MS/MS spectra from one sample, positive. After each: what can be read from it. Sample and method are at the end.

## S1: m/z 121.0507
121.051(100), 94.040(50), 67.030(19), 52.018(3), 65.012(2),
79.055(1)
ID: [M+H]+ of C5H4N4, probably Purine, c1ncc2nc[nH]c2n1.
Possible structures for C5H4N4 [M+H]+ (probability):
  Purine, c1ncc2nc[nH]c2n1, p=0.85
  not listed, p=0.15
Peaks:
  121.051 = precursor
  94.040 = C4H4N3+
  67.030 = C3H3N2+
  52.018 = C3H2N+

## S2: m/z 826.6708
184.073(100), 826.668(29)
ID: Ion C48H93NO7P+, likely [M+H]+ of C48H92NO7P; structure open. Likely class: Glycerophospholipids.
Peaks:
  826.668 = precursor
  184.073 = C5H15NO4P+

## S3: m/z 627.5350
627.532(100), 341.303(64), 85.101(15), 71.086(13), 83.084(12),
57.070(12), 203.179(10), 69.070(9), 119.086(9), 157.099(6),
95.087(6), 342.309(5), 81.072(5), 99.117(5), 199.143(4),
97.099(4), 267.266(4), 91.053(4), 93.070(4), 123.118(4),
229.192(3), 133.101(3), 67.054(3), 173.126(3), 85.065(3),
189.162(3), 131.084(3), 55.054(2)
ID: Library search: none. Formula: undetermined. Small ions: 123.118 C9H15+, 119.086 C9H11+, 99.117 C7H15+, 95.087 C7H11+, 93.070 C7H9+, 85.101 C6H13+, 83.084 C6H11+, 71.086 C5H11+, 69.070 C5H9+, 57.070 C4H9+.

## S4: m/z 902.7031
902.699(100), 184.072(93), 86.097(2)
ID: Likely the lipid PC O-46:7 (C54H96NO7P, [M+H]+). This scan alone may not settle the call.
Peaks:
  902.699 = precursor
  184.072 = C5H15NO4P+

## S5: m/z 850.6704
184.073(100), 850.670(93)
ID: Ion C50H93NO7P+, likely [M+H]+ of C50H92NO7P; structure open.
Peaks:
  850.670 = precursor
  184.073 = C5H15NO4P+

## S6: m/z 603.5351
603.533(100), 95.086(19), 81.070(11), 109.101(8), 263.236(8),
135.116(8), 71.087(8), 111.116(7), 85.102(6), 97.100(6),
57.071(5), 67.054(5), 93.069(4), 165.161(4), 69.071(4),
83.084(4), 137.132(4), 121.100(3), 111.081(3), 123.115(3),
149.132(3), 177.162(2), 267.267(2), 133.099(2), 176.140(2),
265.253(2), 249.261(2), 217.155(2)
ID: Ion C39H71O4+, likely [M+H-H2O]+ of C39H72O5; structure open. Likely class: Glycerolipids.
Peaks:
  603.533 = precursor
  267.267 = C18H35O+
  265.253 = C18H33O+
  263.236 = C18H31O+
  177.162 = C13H21+
  149.132 = C11H17+
  137.132 = C10H17+
  135.116 = C10H15+
  123.115 = C9H15+
  121.100 = C9H13+
  111.116 = C8H15+
  111.081 = C7H11O+
  109.101 = C8H13+
  97.100 = C7H13+
  95.086 = C7H11+
  93.069 = C7H9+
  85.102 = C6H13+
  83.084 = C6H11+
  81.070 = C6H9+
  69.071 = C5H9+
  67.054 = C5H7+
  57.071 = C4H9+

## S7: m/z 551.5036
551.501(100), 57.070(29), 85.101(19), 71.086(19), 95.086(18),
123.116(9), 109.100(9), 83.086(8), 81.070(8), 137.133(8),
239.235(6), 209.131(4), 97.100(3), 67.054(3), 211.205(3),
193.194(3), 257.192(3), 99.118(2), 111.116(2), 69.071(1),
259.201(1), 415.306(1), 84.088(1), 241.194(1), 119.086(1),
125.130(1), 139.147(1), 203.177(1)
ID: Ion formula probably C35H67O4+.
Peaks:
  551.501 = precursor
  241.194 = C18H25+
  239.235 = C16H31O+
  211.205 = C14H27O+
  193.194 = C14H25+
  139.147 = C10H19+
  137.133 = C10H17+
  123.116 = C9H15+
  119.086 = C9H11+
  111.116 = C8H15+
  109.100 = C8H13+
  97.100 = C7H13+
  95.086 = C7H11+
  85.101 = C6H13+
  83.086 = C6H11+
  81.070 = C6H9+
  71.086 = C5H11+
  69.071 = C5H9+
  67.054 = C5H7+
  57.070 = C4H9+

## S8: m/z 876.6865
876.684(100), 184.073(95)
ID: Ion C52H95NO7P+, likely [M+H]+ of C52H94NO7P; structure open.
Peaks:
  876.684 = precursor
  184.073 = C5H15NO4P+

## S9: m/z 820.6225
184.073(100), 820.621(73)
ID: Ion C48H87NO7P+, likely [M+H]+ of C48H86NO7P; structure open. Likely class: Glycerophospholipids.
Peaks:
  820.621 = precursor
  184.073 = C5H15NO4P+

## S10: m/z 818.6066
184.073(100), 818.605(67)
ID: Ion C48H85NO7P+, likely [M+H]+ of C48H84NO7P; structure open. Likely class: Glycerophospholipids.
Peaks:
  818.605 = precursor
  184.073 = C5H15NO4P+

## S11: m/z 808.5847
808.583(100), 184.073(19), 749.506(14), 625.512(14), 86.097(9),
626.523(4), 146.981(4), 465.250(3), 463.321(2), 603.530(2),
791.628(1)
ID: Ion formula probably C44H84NNaO8P+. This scan alone may not settle the call.
Peaks:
  808.583 = precursor
  749.506 = C41H75NaO8P+
  463.321 = C24H48O6P+
  146.981 = C2H5NaO4P+
  86.097 = C5H12N+

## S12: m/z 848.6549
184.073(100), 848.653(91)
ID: Ion C50H91NO7P+, likely [M+H]+ of C50H90NO7P; structure open.
Peaks:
  848.653 = precursor
  184.073 = C5H15NO4P+

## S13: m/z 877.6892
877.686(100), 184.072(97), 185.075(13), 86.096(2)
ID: Likely the lipid PC O-44:6 (C52H94NO7P, [M+H]+). What was isolated is the M+1 isotope of that ion.

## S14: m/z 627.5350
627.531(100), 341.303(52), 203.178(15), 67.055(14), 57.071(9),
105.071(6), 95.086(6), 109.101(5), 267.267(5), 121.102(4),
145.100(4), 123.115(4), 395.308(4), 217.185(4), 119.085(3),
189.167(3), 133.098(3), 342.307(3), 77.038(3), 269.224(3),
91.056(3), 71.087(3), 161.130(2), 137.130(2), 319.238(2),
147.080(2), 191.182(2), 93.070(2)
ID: Ion formula probably C41H71O4+.
Peaks:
  627.531 = precursor
  341.303 = C21H41O3+
  269.224 = C20H29+
  267.267 = C18H35O+
  203.178 = C15H23+
  147.080 = C10H11O+
  145.100 = C11H13+
  121.102 = C9H13+
  119.085 = C9H11+
  109.101 = C8H13+
  105.071 = C8H9+
  95.086 = C7H11+
  91.056 = C7H7+
  77.038 = C6H5+
  71.087 = C5H11+
  67.055 = C5H7+
  57.071 = C4H9+

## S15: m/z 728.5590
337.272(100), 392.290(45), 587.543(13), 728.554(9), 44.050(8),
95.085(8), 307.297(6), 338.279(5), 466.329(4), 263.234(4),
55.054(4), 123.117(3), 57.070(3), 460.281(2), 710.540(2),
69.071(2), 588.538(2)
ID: A weak lead: PE O-36:3, C41H78NO7P, [M+H]+.
Peaks:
  728.554 = precursor
  587.543 = C39H71O3+
  466.329 = C23H49NO6P+
  392.290 = C20H43NO4P+
  338.279 = C17H41NO3P+
  337.272 = C21H37O3+
  307.297 = C21H39O+
  263.234 = C18H31O+
  95.085 = C7H11+
  44.050 = C2H6N+

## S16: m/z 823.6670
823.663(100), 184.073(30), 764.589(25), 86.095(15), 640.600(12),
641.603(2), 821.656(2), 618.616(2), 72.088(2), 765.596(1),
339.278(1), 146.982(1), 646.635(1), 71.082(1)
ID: Ion formula probably C46H93N2NaO6P+.
Peaks:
  823.663 = precursor
  764.589 = C43H84NNaO6P+
  86.095 = C5H12N+

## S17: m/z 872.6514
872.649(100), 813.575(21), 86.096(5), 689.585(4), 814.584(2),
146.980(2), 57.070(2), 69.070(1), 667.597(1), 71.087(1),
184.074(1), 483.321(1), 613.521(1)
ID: Ion C50H92NNaO7P+, likely [M+Na]+ of C50H92NO7P; structure open. Likely class: Glycerophospholipids. This scan alone may not settle the call.
Peaks:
  872.649 = precursor
  813.575 = C47H83NaO7P+
  146.980 = C2H5NaO4P+
  86.096 = C5H12N+
  71.087 = C5H11+
  69.070 = C5H9+
  57.070 = C4H9+

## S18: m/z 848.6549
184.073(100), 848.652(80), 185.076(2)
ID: Ion C50H91NO7P+, likely [M+H]+ of C50H90NO7P; structure open. This scan alone may not settle the call.
Peaks:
  848.652 = precursor
  184.073 = C5H15NO4P+

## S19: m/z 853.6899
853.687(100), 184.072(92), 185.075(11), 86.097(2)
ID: Likely the lipid PC O-42:4 (C50H94NO7P, [M+H]+). What was isolated is the M+1 isotope of that ion.

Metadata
Species: Homo sapiens
Instrument: 6545 Q-TOF LC/MS
Project: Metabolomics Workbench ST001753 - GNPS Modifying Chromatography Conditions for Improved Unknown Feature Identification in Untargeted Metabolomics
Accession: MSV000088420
